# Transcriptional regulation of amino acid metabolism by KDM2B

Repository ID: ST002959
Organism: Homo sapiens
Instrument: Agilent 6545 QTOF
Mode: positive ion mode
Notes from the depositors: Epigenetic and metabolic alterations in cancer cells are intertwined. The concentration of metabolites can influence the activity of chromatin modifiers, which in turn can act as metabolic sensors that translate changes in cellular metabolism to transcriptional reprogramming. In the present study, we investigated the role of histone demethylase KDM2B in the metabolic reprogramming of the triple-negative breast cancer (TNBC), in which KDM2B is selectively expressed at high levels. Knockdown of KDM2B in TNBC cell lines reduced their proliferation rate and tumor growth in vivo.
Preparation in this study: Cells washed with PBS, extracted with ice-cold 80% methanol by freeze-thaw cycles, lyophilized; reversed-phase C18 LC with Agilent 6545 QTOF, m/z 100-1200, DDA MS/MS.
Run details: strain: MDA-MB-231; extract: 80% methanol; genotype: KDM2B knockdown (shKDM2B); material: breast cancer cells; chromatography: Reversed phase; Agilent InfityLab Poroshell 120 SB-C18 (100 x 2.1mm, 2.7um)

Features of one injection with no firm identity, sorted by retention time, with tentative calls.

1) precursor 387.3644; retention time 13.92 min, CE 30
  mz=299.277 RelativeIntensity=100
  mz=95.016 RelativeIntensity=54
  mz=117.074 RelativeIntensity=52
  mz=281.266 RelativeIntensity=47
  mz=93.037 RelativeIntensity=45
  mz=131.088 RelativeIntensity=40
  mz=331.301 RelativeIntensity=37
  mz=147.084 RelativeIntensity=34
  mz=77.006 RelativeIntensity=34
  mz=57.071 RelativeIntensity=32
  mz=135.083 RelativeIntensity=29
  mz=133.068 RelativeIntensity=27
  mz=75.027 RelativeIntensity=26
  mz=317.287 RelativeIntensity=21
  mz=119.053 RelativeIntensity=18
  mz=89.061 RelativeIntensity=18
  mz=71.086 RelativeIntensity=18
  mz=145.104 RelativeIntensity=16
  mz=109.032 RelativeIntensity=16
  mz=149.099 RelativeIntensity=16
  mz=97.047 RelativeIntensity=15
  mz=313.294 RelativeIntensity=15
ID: By mass alone: 89.061 C4H9O2+, 71.086 C5H11+. Commonly read as 89.061 (polyethylene glycol unit), though other structures fit.

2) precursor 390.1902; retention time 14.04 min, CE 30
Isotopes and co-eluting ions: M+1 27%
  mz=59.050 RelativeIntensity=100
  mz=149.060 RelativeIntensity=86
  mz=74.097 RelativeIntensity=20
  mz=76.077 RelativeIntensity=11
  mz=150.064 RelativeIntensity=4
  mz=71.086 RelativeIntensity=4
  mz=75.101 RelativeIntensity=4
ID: By mass alone: 76.077 C3H10NO+, 74.097 C4H12N+.

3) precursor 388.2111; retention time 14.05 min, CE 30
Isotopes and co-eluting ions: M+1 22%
  mz=74.097 RelativeIntensity=100 ion=C4H12N+
  mz=299.277 RelativeIntensity=17
  mz=117.074 RelativeIntensity=13
  mz=95.017 RelativeIntensity=9
  mz=281.267 RelativeIntensity=7
  mz=93.038 RelativeIntensity=7
  mz=131.089 RelativeIntensity=6
  mz=300.282 RelativeIntensity=6
  mz=69.953 RelativeIntensity=6
  mz=135.084 RelativeIntensity=6
  mz=89.060 RelativeIntensity=6
  mz=133.086 RelativeIntensity=5
  mz=77.006 RelativeIntensity=5
  mz=57.071 RelativeIntensity=5
  mz=147.084 RelativeIntensity=5
  mz=331.301 RelativeIntensity=5
  mz=71.086 RelativeIntensity=5 ion=C5H11+
  mz=109.032 RelativeIntensity=3
  mz=75.027 RelativeIntensity=3
  mz=223.064 RelativeIntensity=3
ID: Ion formula probably C22H30NO5+.

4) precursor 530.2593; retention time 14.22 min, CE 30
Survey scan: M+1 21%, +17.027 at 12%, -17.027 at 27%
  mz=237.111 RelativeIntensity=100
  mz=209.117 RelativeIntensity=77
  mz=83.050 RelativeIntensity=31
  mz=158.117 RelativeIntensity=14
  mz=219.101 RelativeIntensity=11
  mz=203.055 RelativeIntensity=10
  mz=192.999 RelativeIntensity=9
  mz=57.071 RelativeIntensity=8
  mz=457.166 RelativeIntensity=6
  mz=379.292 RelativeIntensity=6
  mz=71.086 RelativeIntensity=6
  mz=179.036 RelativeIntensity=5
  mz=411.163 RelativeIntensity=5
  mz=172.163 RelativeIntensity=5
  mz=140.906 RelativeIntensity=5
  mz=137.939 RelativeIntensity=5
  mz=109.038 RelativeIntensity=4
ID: By mass alone: 83.050 C5H7O+, 71.086 C5H11+.

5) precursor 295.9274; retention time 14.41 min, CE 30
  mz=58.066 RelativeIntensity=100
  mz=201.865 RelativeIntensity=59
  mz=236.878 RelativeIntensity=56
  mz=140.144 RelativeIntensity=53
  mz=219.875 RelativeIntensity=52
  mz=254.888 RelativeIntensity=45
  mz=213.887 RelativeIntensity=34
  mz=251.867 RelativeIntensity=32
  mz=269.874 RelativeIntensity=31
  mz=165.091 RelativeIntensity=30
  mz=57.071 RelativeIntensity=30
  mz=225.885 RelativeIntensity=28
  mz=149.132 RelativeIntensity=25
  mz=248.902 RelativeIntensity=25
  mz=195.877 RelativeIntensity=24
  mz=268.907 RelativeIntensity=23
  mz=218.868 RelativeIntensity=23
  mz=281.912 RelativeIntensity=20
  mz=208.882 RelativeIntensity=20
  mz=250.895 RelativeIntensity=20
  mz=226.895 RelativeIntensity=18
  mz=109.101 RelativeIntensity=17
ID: Likely inorganic or metal-containing ion. The spectrum may be mixed.

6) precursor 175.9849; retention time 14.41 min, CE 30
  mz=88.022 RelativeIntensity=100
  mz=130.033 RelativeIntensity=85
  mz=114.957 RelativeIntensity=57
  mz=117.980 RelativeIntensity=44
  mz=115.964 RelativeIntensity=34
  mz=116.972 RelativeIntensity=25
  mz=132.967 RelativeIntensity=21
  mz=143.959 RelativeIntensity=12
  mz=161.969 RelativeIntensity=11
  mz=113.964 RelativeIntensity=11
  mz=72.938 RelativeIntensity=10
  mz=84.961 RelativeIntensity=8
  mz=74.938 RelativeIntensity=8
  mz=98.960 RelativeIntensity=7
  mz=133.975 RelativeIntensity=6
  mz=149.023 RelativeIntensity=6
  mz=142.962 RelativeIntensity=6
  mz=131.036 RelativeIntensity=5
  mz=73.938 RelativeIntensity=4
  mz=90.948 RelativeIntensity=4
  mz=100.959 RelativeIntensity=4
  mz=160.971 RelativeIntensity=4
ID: Mass differences fit CH4O to 143.959, C2H4O2 to 115.964.

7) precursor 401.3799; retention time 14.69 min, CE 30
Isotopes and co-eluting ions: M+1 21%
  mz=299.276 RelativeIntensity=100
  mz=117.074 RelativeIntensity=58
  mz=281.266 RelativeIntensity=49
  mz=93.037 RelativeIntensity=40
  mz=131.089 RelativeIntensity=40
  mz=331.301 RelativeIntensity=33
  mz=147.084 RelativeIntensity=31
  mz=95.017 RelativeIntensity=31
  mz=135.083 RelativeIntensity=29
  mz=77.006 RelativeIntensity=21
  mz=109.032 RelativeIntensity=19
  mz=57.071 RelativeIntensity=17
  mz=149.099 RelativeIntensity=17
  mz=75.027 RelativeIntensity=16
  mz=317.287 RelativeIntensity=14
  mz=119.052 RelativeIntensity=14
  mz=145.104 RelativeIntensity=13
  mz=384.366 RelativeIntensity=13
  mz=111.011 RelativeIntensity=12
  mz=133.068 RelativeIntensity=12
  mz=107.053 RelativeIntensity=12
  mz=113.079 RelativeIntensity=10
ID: No annotation.

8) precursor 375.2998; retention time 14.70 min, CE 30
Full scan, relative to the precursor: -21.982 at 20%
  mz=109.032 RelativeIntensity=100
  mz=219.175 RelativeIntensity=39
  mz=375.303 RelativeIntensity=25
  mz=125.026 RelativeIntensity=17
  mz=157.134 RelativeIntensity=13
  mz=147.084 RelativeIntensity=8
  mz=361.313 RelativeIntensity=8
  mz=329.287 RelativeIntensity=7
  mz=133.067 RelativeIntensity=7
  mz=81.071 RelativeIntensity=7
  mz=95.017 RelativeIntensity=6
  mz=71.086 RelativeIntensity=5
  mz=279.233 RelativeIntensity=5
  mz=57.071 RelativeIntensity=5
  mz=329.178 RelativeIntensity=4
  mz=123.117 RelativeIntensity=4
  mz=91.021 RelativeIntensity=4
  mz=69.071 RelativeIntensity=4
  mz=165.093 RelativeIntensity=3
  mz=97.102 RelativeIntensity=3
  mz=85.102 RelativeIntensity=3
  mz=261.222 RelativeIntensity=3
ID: Ion formula C23H39N2O2+; adduct and structure open. This scan alone may not settle the call. Some main peaks are unassigned, so the spectrum may be mixed.
